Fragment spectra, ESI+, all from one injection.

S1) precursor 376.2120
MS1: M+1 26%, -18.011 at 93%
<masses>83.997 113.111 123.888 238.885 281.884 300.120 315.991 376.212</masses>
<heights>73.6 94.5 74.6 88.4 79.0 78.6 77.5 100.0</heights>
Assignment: Tentative composition C21H30NO5+. This scan alone may not settle the call. Much of the strong signal is not assigned to this ion. RT = 10.5 min Collision energy 23.

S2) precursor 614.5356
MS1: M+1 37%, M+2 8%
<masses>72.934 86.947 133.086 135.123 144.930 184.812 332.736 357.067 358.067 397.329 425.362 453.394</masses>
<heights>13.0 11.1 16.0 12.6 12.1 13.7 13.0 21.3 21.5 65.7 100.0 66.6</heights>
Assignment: The ion is C36H72NO6+. This scan alone may not settle the call. RT = 10.4 min Collision energy 23.

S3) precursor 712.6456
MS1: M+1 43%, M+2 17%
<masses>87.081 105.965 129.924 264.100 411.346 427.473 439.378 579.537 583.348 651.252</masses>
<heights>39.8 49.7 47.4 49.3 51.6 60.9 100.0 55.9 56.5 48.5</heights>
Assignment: Tentative composition C43H86NO6+. RT = 10.4 min Collision energy 23.

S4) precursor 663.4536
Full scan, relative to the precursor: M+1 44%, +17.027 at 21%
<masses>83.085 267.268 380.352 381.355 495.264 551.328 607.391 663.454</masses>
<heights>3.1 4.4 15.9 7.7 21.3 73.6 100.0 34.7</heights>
<ion>"" "C18H35O+" "" "" "C30H40O4P+" "C34H48O4P+" "C38H56O4P+" "C42H64O4P+ precursor"</ion>
Assignment: [M+H]+ of C42H63O4P, probably Tris(2,4-di-tert-butylphenyl)phosphate, CC(C)(C)c1ccc(OP(=O)(Oc2ccc(C(C)(C)C)cc2C(C)(C)C)Oc2ccc(C(C)(C)C)cc2C(C)(C)C)c(C(C)(C)C)c1. Class: Organic phosphoric acids and derivatives. RT = 10.4 min Collision energy 23.
Candidates for C42H63O4P [M+H]+, with the chance of each: Tris(2,4-di-tert-butylphenyl)phosphate, CC(C)(C)c1ccc(OP(=O)(Oc2ccc(C(C)(C)C)cc2C(C)(C)C)Oc2ccc(C(C)(C)C)cc2C(C)(C)C)c(C(C)(C)C)c1, p=0.78 | other, p=0.22

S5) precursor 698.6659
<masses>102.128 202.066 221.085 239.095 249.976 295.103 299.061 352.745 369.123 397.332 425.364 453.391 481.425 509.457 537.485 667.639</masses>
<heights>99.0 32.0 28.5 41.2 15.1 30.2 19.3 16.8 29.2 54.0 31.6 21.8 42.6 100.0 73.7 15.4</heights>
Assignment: Tentative composition C43H88NO5+. Much of the strong signal is not assigned to this ion. The spectrum may be mixed. RT = 10.3 min Collision energy 23.

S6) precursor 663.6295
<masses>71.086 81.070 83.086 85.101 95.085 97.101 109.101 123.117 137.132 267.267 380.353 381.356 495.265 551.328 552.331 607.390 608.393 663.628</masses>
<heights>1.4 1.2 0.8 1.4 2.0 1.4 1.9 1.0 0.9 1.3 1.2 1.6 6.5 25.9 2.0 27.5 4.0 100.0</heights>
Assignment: Not annotated. The spectrum may be mixed. RT = 10.3 min Collision energy 23.

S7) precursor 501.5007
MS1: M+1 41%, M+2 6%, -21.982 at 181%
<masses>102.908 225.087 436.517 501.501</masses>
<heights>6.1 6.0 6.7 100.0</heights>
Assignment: The ion is C33H66NaO+. This ion alone may not settle the call. RT = 10.5 min Collision energy 23.

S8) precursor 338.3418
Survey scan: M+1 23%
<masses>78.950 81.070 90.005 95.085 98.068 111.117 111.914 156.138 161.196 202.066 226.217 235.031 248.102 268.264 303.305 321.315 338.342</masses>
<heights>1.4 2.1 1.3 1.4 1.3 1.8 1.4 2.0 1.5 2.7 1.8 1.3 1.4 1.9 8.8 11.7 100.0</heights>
<ion>"" "C6H9+" "" "C7H11+" "" "C8H15+" "" "C9H18NO+" "" "" "C14H28NO+" "" "" "C17H34NO+" "C22H39+" "C22H41O+" "C22H44NO+ precursor"</ion>
Assignment: Likely formula C22H43NO ([M+H]+, ion C22H44NO+). RT = 10.4 min Collision energy 23.

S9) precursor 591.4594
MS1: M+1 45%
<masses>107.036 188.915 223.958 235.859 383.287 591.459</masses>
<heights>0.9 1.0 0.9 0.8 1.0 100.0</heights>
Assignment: Tentative composition C34H64NaO6+. This scan alone may not settle the call. RT = 10.4 min Collision energy 23.

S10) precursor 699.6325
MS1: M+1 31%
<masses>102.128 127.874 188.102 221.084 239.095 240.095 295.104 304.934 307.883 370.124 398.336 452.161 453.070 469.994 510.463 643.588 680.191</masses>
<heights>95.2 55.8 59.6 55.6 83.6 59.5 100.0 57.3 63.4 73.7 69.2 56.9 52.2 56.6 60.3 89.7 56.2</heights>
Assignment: The ion is C42H84NO6+. What was isolated is the M+1 isotope of that ion. RT = 10.4 min Collision energy 23.

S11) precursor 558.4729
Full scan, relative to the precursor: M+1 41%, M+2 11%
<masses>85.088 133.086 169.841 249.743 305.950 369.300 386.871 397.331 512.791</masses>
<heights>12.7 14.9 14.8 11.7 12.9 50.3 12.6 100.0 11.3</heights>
<ion>"" "" "" "" "" "C22H41O4+" "" "C24H45O4+" ""</ion>
Assignment: Tentative composition C32H64NO6+. RT = 10.4 min Collision energy 23.

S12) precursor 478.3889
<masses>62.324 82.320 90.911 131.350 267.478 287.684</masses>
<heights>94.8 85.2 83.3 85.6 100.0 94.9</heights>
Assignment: Tentative composition C29H52NO4+. This scan alone may not settle the call. Much of the strong signal is not assigned to this ion. The spectrum may be mixed. RT = 10.4 min Collision energy 23.

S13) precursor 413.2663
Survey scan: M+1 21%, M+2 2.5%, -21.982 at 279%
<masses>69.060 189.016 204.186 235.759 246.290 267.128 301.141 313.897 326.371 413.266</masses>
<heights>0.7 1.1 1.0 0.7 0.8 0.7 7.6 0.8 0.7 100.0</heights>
<ion>"" "C8H6NaO4+" "C15H24+•" "" "" "" "C16H22NaO4+" "" "" "C24H38NaO4+ precursor"</ion>
Assignment: [M+Na]+ of C24H38O4; a weak lead is Dioctyl Phthalate, CCCCCCCCOC(=O)c1ccccc1C(=O)OCCCCCCCC or something close to it. Class: Benzene and substituted derivatives. RT = 10.4 min Collision energy 23.
Candidates for C24H38O4 [M+Na]+, with the chance of each: Dioctyl Phthalate, CCCCCCCCOC(=O)c1ccccc1C(=O)OCCCCCCCC, p=0.53 | Diisooctyl phthalate, CC(C)CCCCCOC(=O)c1ccccc1C(=O)OCCCCCC(C)C, p=0.15 | other, p=0.32

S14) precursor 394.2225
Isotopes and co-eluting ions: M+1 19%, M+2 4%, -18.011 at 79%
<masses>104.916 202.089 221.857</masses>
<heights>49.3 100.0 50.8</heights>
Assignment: Tentative composition C21H32NO6+. This ion alone may not settle the call. RT = 10.4 min Collision energy 23.

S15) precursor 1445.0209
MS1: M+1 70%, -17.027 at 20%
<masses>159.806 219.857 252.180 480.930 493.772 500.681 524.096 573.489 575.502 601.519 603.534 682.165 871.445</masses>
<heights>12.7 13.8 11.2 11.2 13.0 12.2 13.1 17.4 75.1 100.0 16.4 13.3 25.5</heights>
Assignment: The ion is C79H148NO17P2+. Much of the strong signal is not assigned to this ion. RT = 10.4 min Collision energy 23.

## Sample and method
Sample origin: Homo sapiens
Instrument: Thermo Orbitrap Exploris 240
Preparation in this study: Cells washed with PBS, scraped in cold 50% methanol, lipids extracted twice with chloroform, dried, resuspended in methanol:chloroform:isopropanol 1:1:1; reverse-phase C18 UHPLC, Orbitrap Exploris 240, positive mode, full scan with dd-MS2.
Treatment: mock infection
Material: cultured fibroblast cells
Time: 48 hours post infection
Strain: HFF-hTERT fibroblasts
Run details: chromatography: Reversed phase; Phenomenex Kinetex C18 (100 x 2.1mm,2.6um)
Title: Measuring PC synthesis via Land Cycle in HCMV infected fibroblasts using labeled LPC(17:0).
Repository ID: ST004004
